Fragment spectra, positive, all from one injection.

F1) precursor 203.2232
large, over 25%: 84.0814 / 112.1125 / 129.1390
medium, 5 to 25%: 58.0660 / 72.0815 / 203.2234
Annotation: The ion is C10H27N4+. Confidence 1.00. RT 15 s.
Peaks:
58.0660 C3H8N+ (loss of C7H19N3)
72.0815 C4H10N+ (loss of C6H17N3)
84.0814 C5H10N+ (loss of C5H17N3)
129.1390 C7H17N2+ (loss of C3H10N2)
203.2234 C10H27N4+ precursor

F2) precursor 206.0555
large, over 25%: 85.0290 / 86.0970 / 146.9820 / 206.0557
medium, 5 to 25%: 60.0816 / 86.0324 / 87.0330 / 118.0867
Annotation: Tentatively Phosphocholine, C[N+](C)(C)CCOP(=O)([O-])O (C5H14NO4P, [M+Na]+). Confidence 0.66. RT 16 s.
Peaks:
60.0816 C3H10N+ (loss of C2H4NaO4P)
86.0970 C5H12N+ (loss of H2NaO4P)
146.9820 C2H5NaO4P+ (loss of C3H9N)
206.0557 C5H14NNaO4P+ precursor
Possible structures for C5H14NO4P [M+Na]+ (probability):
0.66 Phosphocholine, C[N+](C)(C)CCOP(=O)([O-])O
0.34 not listed

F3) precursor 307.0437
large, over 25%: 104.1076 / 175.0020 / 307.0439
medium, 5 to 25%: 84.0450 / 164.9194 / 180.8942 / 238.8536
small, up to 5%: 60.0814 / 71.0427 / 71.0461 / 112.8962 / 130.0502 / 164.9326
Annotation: Mass differences fit C5H8O4 to 175.0020. Small ions: 130.0502 C5H8NO3+, 104.1076 C5H14NO+, 84.0450 C4H6NO+, 60.0814 C3H10N+. RT 16 s.

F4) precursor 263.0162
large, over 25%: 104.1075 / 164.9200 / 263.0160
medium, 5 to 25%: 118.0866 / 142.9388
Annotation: Reads as inorganic or metal-containing ion. A better scan would help confirm this. Confidence 0.78. RT 16 s.

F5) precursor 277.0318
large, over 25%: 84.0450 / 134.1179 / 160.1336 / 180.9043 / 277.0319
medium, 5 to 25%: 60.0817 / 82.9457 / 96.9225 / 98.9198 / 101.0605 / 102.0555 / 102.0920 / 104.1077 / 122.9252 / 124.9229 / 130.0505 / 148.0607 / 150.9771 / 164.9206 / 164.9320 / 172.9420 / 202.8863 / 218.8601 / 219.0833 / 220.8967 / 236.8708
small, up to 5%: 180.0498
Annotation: Reads as inorganic or metal-containing ion. A better scan would help confirm this. Confidence 0.78. RT 17 s.

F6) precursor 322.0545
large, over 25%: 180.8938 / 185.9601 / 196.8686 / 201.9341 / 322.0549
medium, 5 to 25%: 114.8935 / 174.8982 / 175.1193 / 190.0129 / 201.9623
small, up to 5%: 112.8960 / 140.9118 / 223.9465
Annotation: Reads as inorganic or metal-containing ion. Confidence 0.80. RT 17 s.

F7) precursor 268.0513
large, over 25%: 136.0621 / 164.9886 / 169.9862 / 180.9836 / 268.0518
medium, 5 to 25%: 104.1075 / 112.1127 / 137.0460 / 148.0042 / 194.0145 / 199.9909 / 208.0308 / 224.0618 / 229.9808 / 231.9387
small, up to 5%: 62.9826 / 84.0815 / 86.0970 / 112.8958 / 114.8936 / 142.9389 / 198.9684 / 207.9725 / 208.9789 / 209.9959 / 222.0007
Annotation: The ion is C9H15KN3O2S+. This ion alone may not settle the call. RT 18 s.

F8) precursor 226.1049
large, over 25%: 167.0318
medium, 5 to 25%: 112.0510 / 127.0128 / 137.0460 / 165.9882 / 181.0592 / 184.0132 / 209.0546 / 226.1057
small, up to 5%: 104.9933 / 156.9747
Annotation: [M+Na]+ of C9H17NO4, probably Acetylcarnitine, CC(=O)OC(CC(=O)O)C[N+](C)(C)C. A better scan would help confirm this. Confidence 0.80. RT 18 s.
Peaks:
167.0318 C6H8NaO4+ (loss of C3H9N)
226.1057 C9H17NNaO4+ precursor
Possible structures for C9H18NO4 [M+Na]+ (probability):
0.80 Acetylcarnitine, CC(=O)OC(CC(=O)O)C[N+](C)(C)C
0.20 not listed

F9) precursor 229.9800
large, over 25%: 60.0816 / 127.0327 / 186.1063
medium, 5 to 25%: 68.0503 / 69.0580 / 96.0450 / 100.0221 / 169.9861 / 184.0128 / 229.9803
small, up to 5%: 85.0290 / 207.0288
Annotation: No confident match or formula. RT 18 s.

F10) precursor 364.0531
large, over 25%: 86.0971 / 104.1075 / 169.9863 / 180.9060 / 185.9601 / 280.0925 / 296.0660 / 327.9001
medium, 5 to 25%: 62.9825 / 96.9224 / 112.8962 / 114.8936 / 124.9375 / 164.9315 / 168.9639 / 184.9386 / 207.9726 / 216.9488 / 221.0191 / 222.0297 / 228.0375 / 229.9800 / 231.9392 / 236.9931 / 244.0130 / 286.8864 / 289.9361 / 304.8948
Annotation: Tentative composition C9H21KNNaO8P+. This ion alone may not settle the call. RT 18 s.

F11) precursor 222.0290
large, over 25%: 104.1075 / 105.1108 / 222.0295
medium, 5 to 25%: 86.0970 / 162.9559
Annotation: [M+K]+ of C5H14NO4P, probably Phosphocholine, C[N+](C)(C)CCOP(=O)([O-])O. Likely class: Organic phosphoric acids and derivatives. Confidence 0.81. RT 19 s.
Peaks:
86.0970 C5H12N+ (loss of H2KO4P)
104.1075 C5H14NO+ choline
162.9559 C2H5KO4P+ (loss of C3H9N)
222.0295 C5H14KNO4P+ precursor
Possible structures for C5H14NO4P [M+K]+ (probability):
0.81 Phosphocholine, C[N+](C)(C)CCOP(=O)([O-])O
0.19 not listed

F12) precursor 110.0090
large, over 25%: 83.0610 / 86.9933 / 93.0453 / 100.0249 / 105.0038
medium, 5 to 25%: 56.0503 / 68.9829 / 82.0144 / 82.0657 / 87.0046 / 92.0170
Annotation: Probably not a sample metabolite as such: magnesium adduct ion, MgC3H4NO2+. Confidence 0.80. RT 20 s.

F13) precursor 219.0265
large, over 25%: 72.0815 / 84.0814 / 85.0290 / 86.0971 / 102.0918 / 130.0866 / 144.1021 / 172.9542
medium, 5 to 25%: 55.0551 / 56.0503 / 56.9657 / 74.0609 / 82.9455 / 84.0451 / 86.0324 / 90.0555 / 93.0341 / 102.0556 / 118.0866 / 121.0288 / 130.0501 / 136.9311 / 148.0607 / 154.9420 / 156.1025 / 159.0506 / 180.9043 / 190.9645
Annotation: Small ions: 130.0501 C5H8NO3+, 102.0556 C4H8NO2+, 93.0341 C6H5O+, 90.0555 C3H8NO2+, 85.0290 C4H5O2+, 84.0451 C4H6NO+. RT 20 s.

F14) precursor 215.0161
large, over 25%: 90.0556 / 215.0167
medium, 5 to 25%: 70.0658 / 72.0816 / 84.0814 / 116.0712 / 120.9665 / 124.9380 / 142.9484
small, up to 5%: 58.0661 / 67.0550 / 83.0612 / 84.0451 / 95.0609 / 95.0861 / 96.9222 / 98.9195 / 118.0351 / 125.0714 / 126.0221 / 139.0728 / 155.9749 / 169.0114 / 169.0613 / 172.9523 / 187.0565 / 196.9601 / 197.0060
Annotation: No confident match or formula. RT 20 s.

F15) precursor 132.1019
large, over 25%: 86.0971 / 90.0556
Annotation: Tentatively Leucine, CC(C)CC(N)C(=O)O or a related isomer (C6H13NO2, [M+H]+). Likely class: Carboxylic acids and derivatives. Confidence 0.55. RT 21 s.
Peaks:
86.0971 C5H12N+ (loss of CH2O2)
90.0556 C3H8NO2+ (loss of C3H6)
Possible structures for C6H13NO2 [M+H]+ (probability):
0.55 Leucine, CC(C)CC(N)C(=O)O
0.06 Isoleucine, CCC(C)C(N)C(=O)O
0.39 not listed

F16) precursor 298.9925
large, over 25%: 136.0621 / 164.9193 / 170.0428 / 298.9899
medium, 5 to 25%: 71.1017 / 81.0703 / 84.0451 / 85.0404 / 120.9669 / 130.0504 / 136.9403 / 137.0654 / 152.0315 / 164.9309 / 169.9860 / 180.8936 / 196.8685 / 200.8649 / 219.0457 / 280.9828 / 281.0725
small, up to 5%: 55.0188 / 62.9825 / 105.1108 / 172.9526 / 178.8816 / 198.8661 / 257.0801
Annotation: Mass differences fit H2O to 280.9828, C6H10O5 to 136.9403. Small ions: 85.0404 C3H5N2O+, 84.0451 C4H6NO+, 81.0703 C6H9+, 55.0188 C3H3O+. RT 21 s.

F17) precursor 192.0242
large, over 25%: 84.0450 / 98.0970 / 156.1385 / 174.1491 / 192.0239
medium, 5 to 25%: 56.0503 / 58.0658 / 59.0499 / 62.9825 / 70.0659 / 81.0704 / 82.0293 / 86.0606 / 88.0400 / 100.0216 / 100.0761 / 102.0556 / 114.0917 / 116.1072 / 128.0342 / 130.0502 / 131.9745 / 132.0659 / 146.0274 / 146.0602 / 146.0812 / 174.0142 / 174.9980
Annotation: Mass differences fit H2O to 174.0142, C5H7NO3 to 62.9825. RT 21 s.

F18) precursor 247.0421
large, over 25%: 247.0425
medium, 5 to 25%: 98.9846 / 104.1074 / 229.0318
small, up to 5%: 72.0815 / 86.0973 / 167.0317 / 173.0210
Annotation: Tentative composition C7H12NaO8+. A better scan would help confirm this. Confidence 0.80. RT 21 s.
Peaks:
167.0317 C6H8NaO4+ (loss of CH4O4)
229.0318 C7H10NaO7+ (loss of H2O)
247.0425 C7H12NaO8+ precursor

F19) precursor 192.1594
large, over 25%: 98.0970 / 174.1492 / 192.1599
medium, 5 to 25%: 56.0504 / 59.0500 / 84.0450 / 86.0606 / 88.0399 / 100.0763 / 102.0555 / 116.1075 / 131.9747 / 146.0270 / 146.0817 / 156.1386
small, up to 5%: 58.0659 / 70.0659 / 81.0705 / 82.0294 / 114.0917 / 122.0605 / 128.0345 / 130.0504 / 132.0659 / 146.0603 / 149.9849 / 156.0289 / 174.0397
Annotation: Tentatively Triisopropanolamine, CC(O)CN(CC(C)O)CC(C)O (C9H21NO3, [M+H]+). Confidence 0.53. RT 23 s.
Peaks:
56.0504 C3H6N+ (loss of C6H16O3)
58.0659 C3H8N+ (loss of C6H14O3)
59.0500 C3H7O+ (loss of C6H15NO2)
70.0659 C4H8N+ (loss of C5H14O3)
81.0705 C6H9+ (loss of C3H13NO3)
84.0450 C4H6NO+ (loss of C5H16O2)
86.0606 C4H8NO+ (loss of C5H14O2)
88.0399 C3H6NO2+ (loss of C6H16O)
98.0970 C6H12N+ (loss of C3H10O3)
100.0763 C5H10NO+ (loss of C4H12O2)
102.0555 C4H8NO2+ (loss of C5H14O)
114.0917 C6H12NO+ (loss of C3H10O2)
116.1075 C6H14NO+ (loss of C3H8O2)
156.1386 C9H18NO+ (loss of 2 H2O)
174.1492 C9H20NO2+ (loss of H2O)
192.1599 C9H22NO3+ precursor
Possible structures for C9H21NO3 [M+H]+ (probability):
0.53 Triisopropanolamine, CC(O)CN(CC(C)O)CC(C)O
0.04 1-[2-hydroxypropan-2-yl(1-hydroxypropyl)amino]propan-1-ol, CCC(O)N(C(O)CC)C(C)(C)O
0.43 not listed

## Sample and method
Organism: Mus musculus
Acquired on: Q Exactive Plus
This injection: health: healthy; material: lung tissue; extract: methanol-water then dichloromethane-methanol; latitude and longitude as deposited: 35.19 N, 97.44 W; treatment: uninfected control; method: C8 reverse phase, positive polarity, ddMS2, Q Exactive Plus
Data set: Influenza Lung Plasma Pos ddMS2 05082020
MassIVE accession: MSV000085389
